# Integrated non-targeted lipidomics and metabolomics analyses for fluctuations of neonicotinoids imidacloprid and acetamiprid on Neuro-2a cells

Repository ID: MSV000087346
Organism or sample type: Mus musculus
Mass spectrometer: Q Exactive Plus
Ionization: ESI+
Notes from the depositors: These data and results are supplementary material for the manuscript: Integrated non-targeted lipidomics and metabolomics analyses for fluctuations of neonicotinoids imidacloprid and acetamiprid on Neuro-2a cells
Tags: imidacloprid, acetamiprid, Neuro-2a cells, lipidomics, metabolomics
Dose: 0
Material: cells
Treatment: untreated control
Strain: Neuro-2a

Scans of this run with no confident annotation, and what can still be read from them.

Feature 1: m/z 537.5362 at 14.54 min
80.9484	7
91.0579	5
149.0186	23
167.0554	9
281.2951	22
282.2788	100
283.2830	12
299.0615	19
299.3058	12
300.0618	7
Ion formula C34H69N2O2+; adduct and structure open. This scan alone may not settle the call.

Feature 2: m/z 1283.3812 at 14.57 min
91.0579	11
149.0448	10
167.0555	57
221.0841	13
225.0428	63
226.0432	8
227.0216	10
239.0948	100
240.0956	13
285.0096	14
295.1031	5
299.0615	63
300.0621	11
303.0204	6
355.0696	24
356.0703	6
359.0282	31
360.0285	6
Reads as siloxane background ion. (p = 0.95)

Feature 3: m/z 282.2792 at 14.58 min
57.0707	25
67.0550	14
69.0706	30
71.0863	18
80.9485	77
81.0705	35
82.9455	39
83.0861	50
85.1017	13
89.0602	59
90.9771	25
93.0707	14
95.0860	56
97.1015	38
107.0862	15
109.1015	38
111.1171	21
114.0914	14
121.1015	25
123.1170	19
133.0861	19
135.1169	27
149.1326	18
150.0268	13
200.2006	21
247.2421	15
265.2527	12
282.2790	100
Ion formula C18H36NO+; adduct and structure open. May be an in-source fragment. (p = 0.97).
Assigned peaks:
- 57.0707 C4H9+
- 67.0550 C5H7+
- 69.0706 C5H9+
- 71.0863 C5H11+
- 81.0705 C6H9+
- 83.0861 C6H11+ (loss of C12H25NO)
- 85.1017 C6H13+ (loss of C12H23NO)
- 93.0707 C7H9+ (loss of C11H27NO)
- 95.0860 C7H11+ (loss of C11H25NO)
- 97.1015 C7H13+ (loss of C11H23NO)
- 107.0862 C8H11+ (loss of C10H25NO)
- 109.1015 C8H13+ (loss of C10H23NO)
- 111.1171 C8H15+ (loss of C10H21NO)
- 114.0914 C6H12NO+ (loss of C12H24)
- 135.1169 C10H15+ (loss of C8H21NO)
- 149.1326 C11H17+ (loss of C7H19NO)
- 200.2006 C12H26NO+ (loss of C6H10)
- 247.2421 C18H31+ (loss of H2O + NH3)
- 265.2527 C18H33O+ (loss of NH3)
- 282.2790 C18H36NO+ (precursor)

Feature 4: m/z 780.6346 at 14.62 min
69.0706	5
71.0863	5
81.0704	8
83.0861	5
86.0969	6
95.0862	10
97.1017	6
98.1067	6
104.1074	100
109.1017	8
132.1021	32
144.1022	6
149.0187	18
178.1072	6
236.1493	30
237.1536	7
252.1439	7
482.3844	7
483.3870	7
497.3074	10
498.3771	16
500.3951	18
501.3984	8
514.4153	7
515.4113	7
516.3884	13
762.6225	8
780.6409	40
C46H86NO8+; most likely C46H85NO8 as [M+H]+. No structure assigned. (p = 0.73).
Assigned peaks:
- 69.0706 C5H9+
- 71.0863 C5H11+
- 81.0704 C6H9+
- 83.0861 C6H11+
- 86.0969 C5H12N+
- 95.0862 C7H11+
- 97.1017 C7H13+
- 104.1074 C5H14NO+
- 109.1017 C8H13+
- 132.1021 C6H14NO2+
- 144.1022 C7H14NO2+
- 178.1072 C7H16NO4+
- 236.1493 C10H22NO5+
- 482.3844 C28H52NO5+
- 500.3951 C28H54NO6+
- 780.6409 C46H86NO8+ (precursor)

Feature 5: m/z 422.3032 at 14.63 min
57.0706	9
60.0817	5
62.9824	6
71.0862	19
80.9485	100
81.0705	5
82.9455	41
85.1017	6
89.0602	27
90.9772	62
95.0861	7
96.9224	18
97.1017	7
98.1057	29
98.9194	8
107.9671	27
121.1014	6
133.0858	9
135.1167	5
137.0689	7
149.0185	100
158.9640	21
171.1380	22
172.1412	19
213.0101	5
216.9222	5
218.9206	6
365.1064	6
Small ions: 135.1167 C10H15+, 97.1017 C7H13+, 95.0861 C7H11+, 89.0602 C4H9O2+, 85.1017 C6H13+, 81.0705 C6H9+, 71.0862 C5H11+, 57.0706 C4H9+. No formula scored well. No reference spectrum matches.

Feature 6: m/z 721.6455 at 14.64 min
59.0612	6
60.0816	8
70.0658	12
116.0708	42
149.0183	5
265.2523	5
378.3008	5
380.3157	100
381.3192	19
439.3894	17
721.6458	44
Tentative formulas, best first: C44H85N2O5+ (score 0.75, explains 66%). If C44H85N2O5+: peaks explained: 439.3894 C26H51N2O3+, 380.3157 C23H42NO3+, 378.3008 C23H40NO3+, 116.0708 C5H10NO2+, 70.0658 C4H8N+, 60.0816 C3H10N+, 59.0612 C2H7N2+. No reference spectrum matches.

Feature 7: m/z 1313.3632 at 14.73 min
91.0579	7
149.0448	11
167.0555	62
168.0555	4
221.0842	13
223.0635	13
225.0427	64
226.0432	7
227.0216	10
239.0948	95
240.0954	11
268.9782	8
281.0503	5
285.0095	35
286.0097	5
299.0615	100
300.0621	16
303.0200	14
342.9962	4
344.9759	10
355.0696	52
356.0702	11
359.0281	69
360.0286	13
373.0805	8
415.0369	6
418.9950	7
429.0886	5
Reads as siloxane background ion. (p = 0.95)

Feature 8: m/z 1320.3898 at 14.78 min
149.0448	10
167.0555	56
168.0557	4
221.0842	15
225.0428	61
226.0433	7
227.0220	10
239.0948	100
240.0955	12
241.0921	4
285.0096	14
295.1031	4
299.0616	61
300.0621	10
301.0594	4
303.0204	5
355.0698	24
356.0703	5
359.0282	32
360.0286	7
Reads as siloxane background ion. (p = 0.95)

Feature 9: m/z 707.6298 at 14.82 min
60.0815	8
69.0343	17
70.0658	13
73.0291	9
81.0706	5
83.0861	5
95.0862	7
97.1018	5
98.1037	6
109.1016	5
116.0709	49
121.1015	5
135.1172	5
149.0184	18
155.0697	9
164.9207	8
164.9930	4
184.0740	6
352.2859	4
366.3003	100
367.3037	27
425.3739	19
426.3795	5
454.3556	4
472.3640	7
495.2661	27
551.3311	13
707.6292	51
Tentative formulas, best first: C43H83N2O5+ (score 0.75, explains 62%). If C43H83N2O5+: main product ions: 454.3556 C26H48NO5+, 425.3739 C25H49N2O3+, 366.3003 C22H40NO3+, 352.2859 C21H38NO3+, 155.0697 C8H11O3+, 135.1172 C10H15+, 116.0709 C5H10NO2+, 109.1016 C8H13+, 97.1018 C7H13+, 95.0862 C7H11+, 83.0861 C6H11+, 81.0706 C6H9+, 73.0291 C3H5O2+, 70.0658 C4H8N+, 69.0343 C4H5O+, 60.0815 C3H10N+. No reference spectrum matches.

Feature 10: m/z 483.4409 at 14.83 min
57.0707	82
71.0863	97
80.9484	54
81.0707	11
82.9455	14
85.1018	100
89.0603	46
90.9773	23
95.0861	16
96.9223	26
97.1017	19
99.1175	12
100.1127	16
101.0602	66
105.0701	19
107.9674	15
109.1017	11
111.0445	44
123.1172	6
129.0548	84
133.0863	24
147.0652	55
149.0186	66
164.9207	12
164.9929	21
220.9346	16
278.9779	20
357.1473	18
C30H59O4+; most likely C30H58O4 as [M+H]+. No structure assigned. Likely class: Fatty Acyls. (p = 0.82).
Assigned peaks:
- 57.0707 C4H9+
- 71.0863 C5H11+
- 81.0707 C6H9+
- 85.1018 C6H13+
- 95.0861 C7H11+
- 97.1017 C7H13+
- 99.1175 C7H15+
- 101.0602 C5H9O2+
- 105.0701 C8H9+
- 109.1017 C8H13+
- 111.0445 C6H7O2+
- 129.0548 C6H9O3+
- 147.0652 C6H11O4+
Ranked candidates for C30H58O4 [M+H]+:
- bis(10-methylundecyl) hexanedioate, CC(C)CCCCCCCCCOC(=O)CCCCC(=O)OCCCCCCCCCC(C)C 18%
- didodecyl hexanedioate, CCCCCCCCCCCCOC(=O)CCCCC(=O)OCCCCCCCCCCCC 11%
- not listed 71%

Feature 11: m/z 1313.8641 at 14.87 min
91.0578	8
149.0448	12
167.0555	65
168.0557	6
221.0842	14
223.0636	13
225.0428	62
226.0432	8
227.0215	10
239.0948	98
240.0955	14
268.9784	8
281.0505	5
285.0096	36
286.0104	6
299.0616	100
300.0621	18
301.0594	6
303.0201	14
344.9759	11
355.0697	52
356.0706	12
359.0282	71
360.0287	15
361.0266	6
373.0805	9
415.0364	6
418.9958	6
Reads as siloxane background ion. (p = 0.95)

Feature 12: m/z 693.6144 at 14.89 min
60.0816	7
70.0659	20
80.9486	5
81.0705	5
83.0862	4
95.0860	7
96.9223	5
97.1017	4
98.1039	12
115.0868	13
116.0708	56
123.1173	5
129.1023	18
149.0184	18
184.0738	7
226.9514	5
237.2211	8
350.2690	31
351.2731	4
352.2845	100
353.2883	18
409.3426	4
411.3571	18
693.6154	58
Tentative formulas, best first: C42H81N2O5+ (score 0.70, explains 66%). If C42H81N2O5+: fragments: 409.3426 C24H45N2O3+, 352.2845 C21H38NO3+, 350.2690 C21H36NO3+, 237.2211 C16H29O+, 129.1023 C6H13N2O+, 116.0708 C5H10NO2+, 115.0868 C5H11N2O+, 97.1017 C7H13+, 95.0860 C7H11+, 83.0862 C6H11+, 81.0705 C6H9+, 70.0659 C4H8N+, 60.0816 C3H10N+. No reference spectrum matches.

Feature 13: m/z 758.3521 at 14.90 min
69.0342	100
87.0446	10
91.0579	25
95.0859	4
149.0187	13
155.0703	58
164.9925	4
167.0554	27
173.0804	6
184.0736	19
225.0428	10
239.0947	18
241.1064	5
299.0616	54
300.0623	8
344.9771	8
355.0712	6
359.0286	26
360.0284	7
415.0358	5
Small ions: 87.0446 C4H7O2+, 69.0342 C4H5O+. No formula scored well. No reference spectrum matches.

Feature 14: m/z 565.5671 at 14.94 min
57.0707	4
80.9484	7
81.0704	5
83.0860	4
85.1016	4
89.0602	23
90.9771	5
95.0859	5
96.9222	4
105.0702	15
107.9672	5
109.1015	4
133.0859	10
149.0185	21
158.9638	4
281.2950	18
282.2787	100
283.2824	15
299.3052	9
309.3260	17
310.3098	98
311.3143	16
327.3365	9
Ion formula C36H73N2O2+; adduct and structure open.

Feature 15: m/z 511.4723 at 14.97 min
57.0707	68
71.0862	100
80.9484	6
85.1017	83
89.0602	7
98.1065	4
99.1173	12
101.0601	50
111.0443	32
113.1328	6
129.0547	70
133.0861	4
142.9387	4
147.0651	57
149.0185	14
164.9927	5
Ion formula C32H63O4+; adduct and structure open. Likely class: Fatty Acyls. This scan alone may not settle the call. (p = 0.93).
Assigned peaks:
- 57.0707 C4H9+
- 71.0862 C5H11+
- 85.1017 C6H13+
- 99.1173 C7H15+
- 101.0601 C5H9O2+
- 111.0443 C6H7O2+
- 113.1328 C8H17+
- 129.0547 C6H9O3+
- 147.0651 C6H11O4+
